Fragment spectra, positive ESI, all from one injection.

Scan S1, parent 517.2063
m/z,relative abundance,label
149.0233,1000,C8H5O3+
167.0335,43,C8H7O4+
184.0732,65,
189.0546,178,C11H9O3+
193.0501,21,
207.0651,510,C11H11O4+
217.0858,43,C13H13O3+
253.0736,23,
253.1069,447,C13H17O5+
293.1382,460,C16H21O5+
355.0815,35,
Result: Likely formula C27H32O10 ([M+H]+, ion C27H33O10+). Confidence 0.85. RT = 953 s

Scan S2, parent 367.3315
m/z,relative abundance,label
149.1324,25,
166.1589,27,
183.1855,697,C11H23N2+
184.1692,23,
311.1061,69,
349.3214,1000,C22H41N2O+ (loss of H2O)
367.3319,822,precursor
Result: [M+H]+ of C22H42N2O2, probably 1,13-diazacyclotetracosane-2,14-dione, O=C1CCCCCCCCCCNC(=O)CCCCCCCCCCN1. Class: Lactams. Confidence 0.77. RT = 959 s.
Ranked candidates for C22H42N2O2 [M+H]+: 1,13-diazacyclotetracosane-2,14-dione, O=C1CCCCCCCCCCNC(=O)CCCCCCCCCCN1: 77%; other: 23%

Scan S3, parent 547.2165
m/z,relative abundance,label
149.0233,1000,C8H5O3+
163.0389,43,C9H7O3+
185.0788,31,
189.0546,193,C11H9O3+
207.0650,552,C11H11O4+
247.0966,36,
265.1065,25,
283.0788,93,
305.0996,22,
323.1483,146,C17H23O6+
355.0810,123,C19H15O7+
403.1009,37,
Result: Best ion formula, uncertain: C28H35O11+. Confidence 0.58. RT = 961 s

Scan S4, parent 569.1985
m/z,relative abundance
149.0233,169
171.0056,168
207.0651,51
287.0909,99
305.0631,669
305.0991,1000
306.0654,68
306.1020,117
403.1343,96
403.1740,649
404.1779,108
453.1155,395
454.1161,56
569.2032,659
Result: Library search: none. No confident formula. RT = 963 s

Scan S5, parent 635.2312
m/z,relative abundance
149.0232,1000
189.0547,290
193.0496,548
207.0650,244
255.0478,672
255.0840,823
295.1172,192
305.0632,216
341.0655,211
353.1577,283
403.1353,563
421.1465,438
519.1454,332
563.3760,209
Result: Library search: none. Tentative formulas, best first: C29H40NaO14+ (score 0.42, explains 90%); C35H39O9S+ (score 0.16, explains 86%). RT = 964 s

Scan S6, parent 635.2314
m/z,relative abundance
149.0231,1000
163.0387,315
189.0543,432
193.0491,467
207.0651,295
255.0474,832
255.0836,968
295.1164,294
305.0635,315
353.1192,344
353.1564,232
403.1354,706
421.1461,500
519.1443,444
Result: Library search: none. Tentative formulas, best first: C29H40NaO14+ (score 0.23, explains 88%). RT = 972 s

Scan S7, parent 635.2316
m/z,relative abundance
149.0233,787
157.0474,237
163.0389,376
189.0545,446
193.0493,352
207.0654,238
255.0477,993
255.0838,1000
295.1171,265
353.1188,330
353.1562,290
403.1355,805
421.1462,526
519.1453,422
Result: Best ion formula, uncertain: C31H39O14+. Another ion of the same compound would help confirm this. RT = 973 s

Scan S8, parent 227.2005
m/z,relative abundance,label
69.0696,169,C5H9+
83.0854,183,C6H11+
95.0853,416,C7H11+
100.1118,1000,
107.0853,141,C8H11+
109.1010,484,C8H13+
121.1011,312,C9H13+
123.1166,243,C9H15+
135.1167,251,
149.1324,334,C11H17+ (loss of C3H10O2)
151.1480,733,C11H19+ (loss of C3H8O2)
181.1006,138,
191.1796,255,C14H23+ (loss of 2 H2O)
209.1650,347,
Result: Likely formula C14H26O2 ([M+H]+, ion C14H27O2+). Confidence 0.91. RT = 974 s

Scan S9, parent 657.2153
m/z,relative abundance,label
99.0068,31,
149.0234,141,C8H5O3+
189.0529,54,C9H10NaO3+
193.0486,45,C10H9O4+
206.2403,29,
277.0673,38,
305.0610,120,
305.0986,48,C14H18NaO6+
375.1021,49,
375.1386,58,
403.1327,118,
541.1306,1000,C25H26NaO12+
542.1340,185,
657.2156,386,precursor
Result: Best ion formula, uncertain: C31H38NaO14+. This scan alone may not settle the call. Confidence 0.73. RT = 976 s

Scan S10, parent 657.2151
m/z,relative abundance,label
149.0235,61,C8H5O3+
189.0544,33,
193.0483,27,
207.0651,24,
277.0681,37,
305.0642,166,C15H13O7+
306.0655,21,
375.1031,46,
375.1418,64,C18H24NaO7+
403.1364,137,C19H24NaO8+
404.1393,31,
541.1310,1000,C25H26NaO12+
542.1343,256,
657.2161,366,precursor
Result: Likely formula C31H38O14 ([M+Na]+, ion C31H38NaO14+). Confidence 0.80. RT = 977 s

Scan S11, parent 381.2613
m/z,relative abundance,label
171.0629,424,C6H12NaO4+
172.0661,13,
173.0785,81,C6H14NaO4+
381.2616,1000,precursor
Result: Best ion formula, uncertain: C20H38NaO5+. Confidence 0.67. RT = 979 s

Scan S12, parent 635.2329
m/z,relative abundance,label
117.0543,399,C5H9O3+
149.0233,1000,C8H5O3+
163.0389,967,C9H7O3+
189.0544,432,C11H9O3+
193.0494,592,C10H9O4+
207.0647,160,C11H11O4+
255.0475,341,
283.0809,191,C13H15O7+
295.1169,173,C15H19O6+
309.0953,328,
309.1314,123,
323.1114,193,C16H19O7+
341.0650,269,C18H13O7+
393.1161,164,
Result: Best ion formula, uncertain: C31H39O14+. Confidence 0.59. RT = 980 s

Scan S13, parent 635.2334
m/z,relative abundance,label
117.0546,403,C5H9O3+
149.0234,1000,C8H5O3+
163.0390,994,C9H7O3+
189.0546,413,C11H9O3+
193.0496,566,C10H9O4+
207.0651,177,C11H11O4+
255.0482,218,
283.0813,199,C13H15O7+
295.1172,205,C15H19O6+
309.0970,286,C15H17O7+
309.1333,117,C16H21O6+
323.1130,170,C16H19O7+
341.0657,264,C18H13O7+
385.0912,131,C20H17O8+
Result: Best ion formula, uncertain: C31H39O14+. Confidence 0.59. RT = 981 s

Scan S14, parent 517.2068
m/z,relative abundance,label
69.0698,40,
149.0235,1000,C8H5O3+
167.0343,40,
189.0547,153,C11H9O3+
207.0654,289,C11H11O4+
217.0861,115,C13H13O3+
235.0967,120,C13H15O4+
253.1071,112,C13H17O5+
257.0785,80,
293.1386,112,C16H21O5+
373.0898,180,
383.1126,111,C21H19O7+
401.1231,75,C21H21O8+
441.1556,46,
Result: Likely formula C27H32O10 ([M+H]+, ion C27H33O10+). Confidence 0.72. RT = 985 s

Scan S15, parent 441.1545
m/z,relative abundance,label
69.0698,55,C5H9+
149.0235,1000,C8H5O3+
189.0548,200,C11H9O3+
207.0655,32,
217.0861,111,C13H13O3+
235.0967,60,C13H15O4+
383.1130,76,C21H19O7+ (loss of C3H6O)
401.1233,52,C21H21O8+ (loss of C3H4)
Result: Tentatively pharacine, O=C1OCCCCOC(=O)c2ccc(cc2)C(=O)OCCCCOC(=O)c2ccc1cc2 or a related isomer (C24H24O8, [M+H]+). Class: Benzene and substituted derivatives. Confidence 0.51. RT = 986 s

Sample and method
Source given for the study: environmental samples
Acquired on: Q Exactive
Preparation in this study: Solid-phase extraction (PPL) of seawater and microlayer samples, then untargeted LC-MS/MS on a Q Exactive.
Extract: solid-phase extraction (PPL)
Material: dissolved organic matter
Setting: seaspray mesocosm
Dataset: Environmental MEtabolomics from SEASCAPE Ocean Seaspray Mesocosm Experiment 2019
